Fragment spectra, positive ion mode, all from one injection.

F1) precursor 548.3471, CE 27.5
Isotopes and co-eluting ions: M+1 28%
65.9992   21
66.0011   100
85.1016   12 <C6H13+>
89.0604   52 <C4H9O2+>
90.9771   16
97.0057   16
97.0088   22
133.0862   56 <C6H13O3+>
216.9225   12
218.9195   15
226.9516   13
306.8523   25
440.2173   12
451.3646   17 <C24H51O7+ loss of H3NO3S>
What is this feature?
Tentatively CCCCCCCCCCCCOCCOCCOCCOCCOCCOCCOS(=O)(=O)O or a related isomer (C24H50O10S, [M+NH4]+). Class: Organic sulfuric acids and derivatives. A better scan would help confirm this. Estimated probability 0.59. RT = 1.9 min.
Candidates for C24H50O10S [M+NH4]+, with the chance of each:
  CCCCCCCCCCCCOCCOCCOCCOCCOCCOCCOS(=O)(=O)O (59%)
  not listed (41%)

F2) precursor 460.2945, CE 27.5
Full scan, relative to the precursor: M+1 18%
57.0707   20 <C4H9+>
71.0862   18 <C5H11+>
80.9484   20
85.1017   19 <C6H13+>
89.0604   100 <C4H9O2+>
97.0059   31
97.0093   18
107.0709   15 <C4H11O3+>
133.0861   59 <C6H13O3+>
149.1174   13 <C7H17O3+>
177.1128   15 <C8H17O4+>
195.1226   53 <C8H19O5+>
306.8519   14
363.3105   53 <C20H43O5+ loss of H3NO3S>
Annotation?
Tentative composition C20H46NO8S+. Estimated probability 0.58. RT = 1.9 min.
Candidates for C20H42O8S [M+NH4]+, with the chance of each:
  CCCCCCCCCCCCOCCOCCOCCOCCOS(=O)(=O)O (44%)
  not listed (56%)

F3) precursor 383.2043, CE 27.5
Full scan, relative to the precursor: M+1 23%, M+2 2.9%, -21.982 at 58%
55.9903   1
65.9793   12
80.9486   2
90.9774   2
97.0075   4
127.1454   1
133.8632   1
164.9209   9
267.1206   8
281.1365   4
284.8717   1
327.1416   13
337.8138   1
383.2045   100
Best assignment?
Composition C18H32NaO7+; not identified further. A better scan would help confirm this. RT = 1.9 min

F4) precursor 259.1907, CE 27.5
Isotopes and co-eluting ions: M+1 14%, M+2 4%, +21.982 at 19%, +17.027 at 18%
57.0708   10 <C4H9+>
66.0351   17
83.0498   3
97.0078   6
101.0602   36 <C5H9O2+ loss of C9H18O2>
111.0445   52 <C6H7O2+ loss of C8H20O2>
129.0186   64
129.0549   100 <C6H9O3+ loss of C8H18O>
147.0654   40 <C6H11O4+ loss of C8H16>
171.1018   13 <C9H15O3+ loss of C5H12O>
185.1175   23 <C10H17O3+ loss of C4H10O>
189.1123   9 <C9H17O4+ loss of C5H10>
217.1592   5
245.1752   11 <C13H25O4+ loss of CH2>
What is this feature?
C14H27O4+; most likely C14H26O4 as [M+H]+. No structure assigned. Estimated probability 1.00. RT = 1.9 min.
Candidates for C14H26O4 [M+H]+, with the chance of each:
  Diisobutyl adipate, CC(C)COC(=O)CCCCC(=O)OCC(C)C (30%)
  dibutyladipate, CCCCOC(=O)CCCCC(=O)OCCCC (21%)
  not listed (49%)

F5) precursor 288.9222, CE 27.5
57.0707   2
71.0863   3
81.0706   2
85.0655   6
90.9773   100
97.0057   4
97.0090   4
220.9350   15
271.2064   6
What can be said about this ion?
Likely inorganic or metal-containing ion. A better scan would help confirm this. Estimated probability 0.78. The spectrum may be mixed. RT = 1.9 min

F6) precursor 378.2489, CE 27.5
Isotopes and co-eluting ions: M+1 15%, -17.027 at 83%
97.0082   7
106.8477   3
106.9511   4
129.0185   63 <C5H5O4+>
151.0962   3
157.0137   11 <C6H5O5+>
164.9208   29
167.1389   3
185.0812   100 <C9H13O4+ loss of C9H23NO3>
187.1334   6 <C10H19O3+ loss of C8H17NO4>
219.1436   3
245.1389   10 <C12H21O5+ (*C(O)(CC(=O)OCCCC)C(=O)OCCCC)>
259.1551   5 <C13H23O5+ loss of C5H13NO2>
292.0111   3
Annotation?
[M+NH4]+ of C18H32O7, probably Tributyl citrate, CCCCOC(=O)CC(O)(CC(=O)OCCCC)C(=O)OCCCC. Class: Carboxylic acids and derivatives. Estimated probability 0.71. RT = 1.9 min.
Candidates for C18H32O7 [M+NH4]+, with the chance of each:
  Tributyl citrate, CCCCOC(=O)CC(O)(CC(=O)OCCCC)C(=O)OCCCC (71%)
  tris(2-methylpropyl) 2-hydroxypropane-1,2,3-tricarboxylate, CC(C)COC(=O)CC(O)(CC(=O)OCC(C)C)C(=O)OCC(C)C (5%)
  dibutyl 2-(1-butylperoxyethenyl)-2-hydroxybutanedioate, C=C(OOCCCC)C(O)(CC(=O)OCCCC)C(=O)OCCCC (3%)
  not listed (21%)

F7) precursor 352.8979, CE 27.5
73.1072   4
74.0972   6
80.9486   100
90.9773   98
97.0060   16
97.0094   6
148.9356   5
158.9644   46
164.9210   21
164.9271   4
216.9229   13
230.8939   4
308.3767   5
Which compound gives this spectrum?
Likely inorganic or metal-containing ion. Estimated probability 0.80. RT = 1.9 min

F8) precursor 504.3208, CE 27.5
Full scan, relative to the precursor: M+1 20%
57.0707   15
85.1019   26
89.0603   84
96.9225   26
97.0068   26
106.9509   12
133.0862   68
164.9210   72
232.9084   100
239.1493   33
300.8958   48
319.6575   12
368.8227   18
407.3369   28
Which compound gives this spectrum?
Tentative composition C22H50NO9S+. Much of the strong signal is not assigned to this ion. RT = 1.9 min

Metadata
Source: Homo sapiens
Acquired on: Thermo Q Exactive Orbitrap
Strain: TERT-hWA
Extract: ACN phase
Material: Adipocyte spheroids
Treatment: adipogenic differentiation cocktail
Method: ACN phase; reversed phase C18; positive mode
Time: day 6
Title: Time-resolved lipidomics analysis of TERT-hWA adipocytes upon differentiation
